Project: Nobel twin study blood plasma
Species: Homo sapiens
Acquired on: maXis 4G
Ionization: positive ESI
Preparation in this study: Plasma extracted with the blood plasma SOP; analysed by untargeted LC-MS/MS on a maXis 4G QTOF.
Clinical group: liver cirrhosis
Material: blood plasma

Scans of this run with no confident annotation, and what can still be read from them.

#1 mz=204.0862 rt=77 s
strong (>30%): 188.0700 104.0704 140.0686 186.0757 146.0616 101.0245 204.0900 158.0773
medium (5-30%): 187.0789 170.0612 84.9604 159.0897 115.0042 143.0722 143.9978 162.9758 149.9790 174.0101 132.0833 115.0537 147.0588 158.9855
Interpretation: Ion C8H14NO5+, likely [M+H]+ of C8H13NO5; structure open.

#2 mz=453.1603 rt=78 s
strong (>30%): 277.1297 [C15H19NO4+•] 453.1611 [C19H25N4O9+ (precursor)]
medium (5-30%): 262.1038 261.0943 [C9H15N3O6+•] 278.1303 276.0406 233.1005 [C10H17O6+]
weak (<5%): 277.0817 [C13H13N2O5+] 298.9966 330.2170 132.9900 187.1111 257.0467 219.0891
Interpretation: Ion C19H25N4O9+, likely [M+H]+ of C19H24N4O9; structure open. (p = 0.86)

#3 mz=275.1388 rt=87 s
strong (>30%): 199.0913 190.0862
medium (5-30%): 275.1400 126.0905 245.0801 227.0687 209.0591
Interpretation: Best ion formula, uncertain: C15H19N2O3+. May be an in-source fragment. Much of the strong signal is not assigned to this ion.

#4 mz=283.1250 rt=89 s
strong (>30%): 198.0724 [C7H13NNaO4+]
medium (5-30%): 126.0905 [C7H12NO+] 199.0727 182.0264 243.0430 157.9890
weak (<5%): 197.0758
Interpretation: Best ion formula, uncertain: C11H20N2NaO5+. This ion alone may not settle the call. (p = 0.71)

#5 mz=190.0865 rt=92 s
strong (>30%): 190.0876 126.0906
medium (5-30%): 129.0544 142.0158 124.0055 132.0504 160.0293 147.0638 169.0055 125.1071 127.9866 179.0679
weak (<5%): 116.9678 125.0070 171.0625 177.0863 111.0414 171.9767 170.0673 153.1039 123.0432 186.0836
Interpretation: Fragments with one fitting formula: 126.0906 C7H12NO+, 125.1071 C7H13N2+, 123.0432 C7H7O2+.

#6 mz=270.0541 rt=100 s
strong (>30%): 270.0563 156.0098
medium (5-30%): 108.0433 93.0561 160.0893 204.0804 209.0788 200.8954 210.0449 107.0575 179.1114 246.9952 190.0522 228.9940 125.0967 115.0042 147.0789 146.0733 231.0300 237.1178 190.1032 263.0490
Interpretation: Unassigned.

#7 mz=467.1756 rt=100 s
strong (>30%): 291.1447 [C14H19N4O3+] 467.1750 [C20H27N4O9+ (precursor)]
medium (5-30%): 261.0990 [C14H15NO4+•] 292.1486 275.1133 [C13H15N4O3+] 245.1041 [C14H15NO3+•] 296.0657 123.0637 247.1223 [C17H15N2+] 230.1200 431.1577
weak (<5%): 245.0768 333.0945 410.9652 441.0354 198.0278 315.1479 166.0634 209.0358 455.2198 194.0349 232.0976
Interpretation: Ion C20H27N4O9+, likely [M+H]+ of C20H26N4O9; structure open. (p = 0.86)

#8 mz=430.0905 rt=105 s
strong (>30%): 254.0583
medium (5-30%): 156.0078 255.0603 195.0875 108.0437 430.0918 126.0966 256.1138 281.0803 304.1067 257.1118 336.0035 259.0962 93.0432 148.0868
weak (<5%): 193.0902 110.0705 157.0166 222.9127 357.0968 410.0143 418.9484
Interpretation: Precursor loses C6H8O6 to 254.0583. Fragments with one fitting formula: 108.0437 C6H6NO+.

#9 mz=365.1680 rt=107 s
strong (>30%): 194.0785 [C8H13NNaO3+] 195.0876
medium (5-30%): 193.0945 [C8H14N2NaO2+] 126.0916 [C7H12NO+] 172.0958 [C8H14NO3+] 363.1625
weak (<5%): 138.0645 196.0875
Interpretation: Best ion formula, uncertain: C16H26N2NaO6+. (p = 0.73)

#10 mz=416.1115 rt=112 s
strong (>30%): 254.0599 318.0633 [C12H16NO7S+] 135.0651 [C5H11O4+] 256.0554 [C9H10N3O6+]
medium (5-30%): 416.1089 [C16H22N3O8S+ (precursor)] 350.0886 [C13H20NO8S+] 244.0265 [C9H10NO5S+] 188.0692 [C11H10NO2+] 373.9776 392.1800 255.0632 150.0593 175.0435 272.1567 158.0313 231.0956 [C9H15N2O5+] 291.1482 134.0568 365.9469 285.0754 180.0634 226.1014
Interpretation: Best ion formula, uncertain: C16H22N3O8S+. Likely class: Benzene and substituted derivatives. (p = 0.62).
Ranked candidates for C16H21N3O8S [M+H]+: Cc1cc(NS(=O)(=O)c2ccc(NC3OC(CO)C(O)C(O)C3O)cc2)no1, p=0.48 | not listed, p=0.52

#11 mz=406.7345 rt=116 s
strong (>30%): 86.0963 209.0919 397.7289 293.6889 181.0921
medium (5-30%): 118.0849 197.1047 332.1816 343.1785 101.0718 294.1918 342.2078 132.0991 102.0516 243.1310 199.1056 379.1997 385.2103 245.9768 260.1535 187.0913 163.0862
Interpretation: Fragments with one fitting formula: 86.0963 C5H12N+. Often a marker: 86.0963 (leucine or isoleucine immonium); isomers are possible.

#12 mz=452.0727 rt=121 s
strong (>30%): 452.0713 [C16H19N3NaO9S+ (precursor)] 276.0431
medium (5-30%): 361.0371 450.2274 370.4067 449.9930 136.0774 158.0067 [C5H4NO5+] 135.0011 223.1430 356.0583 409.1873 277.1050 [C15H17O5+] 219.1097 [C10H16N2NaO2+] 358.0346 [C15H13NNaO6S+] 385.9930 445.7431 162.9670 [C2H4NaO5S+] 243.1163 237.9799 409.2531 149.0322 [C5H6N2NaO2+]
Interpretation: Tentatively Cc1cc(N(C2OC(C(=O)O)C(O)C(O)C2O)S(=O)(=O)c2ccc(N)cc2)no1 (C16H19N3O9S, [M+Na]+). This ion alone may not settle the call. (p = 0.67)

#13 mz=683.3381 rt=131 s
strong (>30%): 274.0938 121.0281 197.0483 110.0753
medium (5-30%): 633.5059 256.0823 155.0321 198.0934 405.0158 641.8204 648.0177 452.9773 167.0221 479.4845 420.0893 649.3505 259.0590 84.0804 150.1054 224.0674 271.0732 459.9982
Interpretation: Precursor loses H2S to 649.3505. Fragments with one fitting formula: 84.0804 C5H10N+.

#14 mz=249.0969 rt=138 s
strong (>30%): 139.0019 157.0498 [C7H9O4+] 185.0440 [C8H9O5+]
medium (5-30%): 157.0121 203.0547 [C8H11O6+] 111.0073 [C5H3O3+] 133.0480 [C5H9O4+] 249.0984 [C10H17O7+ (precursor)] 129.0181 [C5H5O4+] 158.0516 203.0957 115.0388 [C5H7O3+] 204.0992
weak (<5%): 186.0500 167.0312 140.0060 159.0552 204.0628 175.0588
Interpretation: Ion C10H17O7+, likely [M+H]+ of C10H16O7; structure open. (p = 0.97).
Ranked candidates for C10H16O7 [M+H]+: 5-ethoxy-3-ethoxycarbonyl-3-hydroxy-5-oxopentanoic acid, CCOC(=O)CC(O)(CC(=O)O)C(=O)OCC, p=0.30 | CCOC(=O)CC(O)(CC(=O)OCC)C(=O)O, p=0.29 | 2-ethoxy-2-(2-ethoxy-2-oxoethyl)butanedioic acid, CCOC(=O)CC(CC(=O)O)(OCC)C(=O)O, p=0.05 | not listed, p=0.36

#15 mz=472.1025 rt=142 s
strong (>30%): 296.0687 [C12H14N3O4S+]
medium (5-30%): 198.0219 [C8H8NO3S+] 297.0758 [C12H15N3O4S+•] 134.0590 [C8H8NO+] 188.0821 162.0650 [C8H8N3O+]
Interpretation: Ion C18H22N3O10S+, likely [M+H]+ of C18H21N3O10S; structure open. (p = 0.89).
Ranked candidates for C18H21N3O10S [M+H]+: CC(=O)Nc1ccc(S(=O)(=O)N(c2cc(C)on2)C2OC(C(=O)O)C(O)C(O)C2O)cc1 (in silico), p=0.18 | CC(=O)Nc1ccc(S(=O)(=O)Nc2cc(CC3OC(C(=O)O)C(O)C(O)C3O)on2)cc1 (in silico), p=0.03 | not listed, p=0.79

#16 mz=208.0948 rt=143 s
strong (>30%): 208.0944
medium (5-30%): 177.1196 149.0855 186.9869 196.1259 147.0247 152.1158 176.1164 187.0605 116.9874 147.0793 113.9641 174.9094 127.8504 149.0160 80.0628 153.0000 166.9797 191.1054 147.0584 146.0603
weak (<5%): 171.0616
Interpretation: Best ion formula, uncertain: C9H15NNaO3+. This ion alone may not settle the call.

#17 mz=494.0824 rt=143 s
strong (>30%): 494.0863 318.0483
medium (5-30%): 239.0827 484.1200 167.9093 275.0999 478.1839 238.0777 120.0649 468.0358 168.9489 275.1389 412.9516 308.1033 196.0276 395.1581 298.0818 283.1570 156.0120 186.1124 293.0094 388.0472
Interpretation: Precursor loses C6H8O6 to 318.0483. Fragments with one fitting formula: 120.0649 C4H10NO3+.

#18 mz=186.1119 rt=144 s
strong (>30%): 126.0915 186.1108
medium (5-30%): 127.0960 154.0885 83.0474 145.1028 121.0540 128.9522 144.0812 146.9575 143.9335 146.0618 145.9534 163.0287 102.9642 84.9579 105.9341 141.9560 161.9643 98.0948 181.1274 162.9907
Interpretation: Ion C9H16NO3+, likely [M+H]+ of C9H15NO3; structure open. Much of the strong signal is not assigned to this ion.

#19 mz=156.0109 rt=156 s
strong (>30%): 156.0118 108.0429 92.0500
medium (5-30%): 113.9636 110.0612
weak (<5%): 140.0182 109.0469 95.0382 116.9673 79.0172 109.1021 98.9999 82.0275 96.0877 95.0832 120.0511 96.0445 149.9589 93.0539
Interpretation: Ion formula C6H6NO2S+; adduct and structure open. A better scan would help confirm this.

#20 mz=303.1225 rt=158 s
strong (>30%): 207.0642 [C11H11O4+]
medium (5-30%): 275.1294 303.1210 [C17H19O5+ (precursor)] 195.0642 [C10H11O4+] 177.0530 [C10H9O3+] 159.0430 [C10H7O2+] 208.0715 131.0481 [C9H7O+]
weak (<5%): 282.0355 263.9992 189.1959 178.0473 285.1164 222.9896 160.0455 97.0290 277.9956 179.0847 215.0726 277.0672 264.0458 91.0519
Interpretation: Ion formula C17H19O5+; adduct and structure open. (p = 1.00).
Ranked candidates for C17H20O6 [M+H-H2O]+: mycophenolic acid, COc1c(C)c2c(c(O)c1CC=C(C)CCC(=O)O)C(=O)OC2, p=0.30 | COc1c(CC=C(C)CCC(=O)O)c(O)c(C)c2c1C(=O)OC2, p=0.07 | COc1c(C)c2c(c(O)c1CC=CCCCC(=O)O)C(=O)OC2, p=0.04 | not listed, p=0.59

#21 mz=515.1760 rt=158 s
strong (>30%): 207.0645 [C11H11O4+] 321.1325 [C17H21O6+] 303.1240
medium (5-30%): 208.0691 159.0410 322.1367 275.1257 [C16H19O4+] 304.1251 195.0672
weak (<5%): 177.0554 285.1074
Interpretation: Best ion formula, uncertain: C23H31O13+. This ion alone may not settle the call. (p = 0.89)

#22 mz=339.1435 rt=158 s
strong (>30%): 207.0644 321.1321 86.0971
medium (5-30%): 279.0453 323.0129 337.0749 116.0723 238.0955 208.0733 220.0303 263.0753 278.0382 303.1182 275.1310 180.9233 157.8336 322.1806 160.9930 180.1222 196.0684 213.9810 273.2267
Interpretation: Precursor loses H2O to 321.1321.
